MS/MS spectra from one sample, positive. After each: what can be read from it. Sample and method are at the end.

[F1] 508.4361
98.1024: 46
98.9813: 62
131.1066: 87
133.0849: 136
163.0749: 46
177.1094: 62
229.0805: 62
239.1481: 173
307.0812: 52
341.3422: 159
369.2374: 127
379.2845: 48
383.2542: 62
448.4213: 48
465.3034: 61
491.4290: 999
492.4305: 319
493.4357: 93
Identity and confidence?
Best ion formula, uncertain: C31H58NO4+. Observed at 518 s.
Assigned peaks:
  131.1066 = C7H15O2+
  163.0749 = C10H11O2+
  341.3422 = C22H45O2+
  379.2845 = C23H39O4+

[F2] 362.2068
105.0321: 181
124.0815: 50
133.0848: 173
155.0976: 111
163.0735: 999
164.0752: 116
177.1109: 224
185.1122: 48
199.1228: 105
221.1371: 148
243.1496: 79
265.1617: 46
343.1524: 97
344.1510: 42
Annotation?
Best ion formula, uncertain: C19H28N3O4+. Another ion of the same compound would help confirm this. Observed at 187 s.
Assigned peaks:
  105.0321 = C7H5O+
  163.0735 = C10H11O2+
  199.1228 = C13H15N2+
  243.1496 = C15H19N2O+

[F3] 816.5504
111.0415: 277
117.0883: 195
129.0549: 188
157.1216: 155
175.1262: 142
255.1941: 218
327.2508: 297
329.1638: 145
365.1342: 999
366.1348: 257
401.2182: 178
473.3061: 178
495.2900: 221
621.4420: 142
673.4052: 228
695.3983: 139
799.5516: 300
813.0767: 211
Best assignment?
Ion C43H78NO13+, likely [M+NH4]+ of C43H74O13; structure open. A better scan would help confirm this. Observed at 545 s.
Assigned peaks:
  129.0549 = C6H9O3+
  157.1216 = C9H17O2+
  255.1941 = C15H27O3+
  327.2508 = C19H35O4+
  473.3061 = C25H45O8+
  495.2900 = C27H43O8+
  673.4052 = C35H61O12+

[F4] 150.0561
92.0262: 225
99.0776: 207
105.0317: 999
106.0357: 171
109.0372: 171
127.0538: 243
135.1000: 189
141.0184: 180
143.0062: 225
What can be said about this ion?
Best ion formula, uncertain: C8H8NO2+. A better scan would help confirm this. Observed at 73 s.

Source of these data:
Organism: Homo sapiens
Instrument: maXis
Sample metadata: material: skin swab
Dataset: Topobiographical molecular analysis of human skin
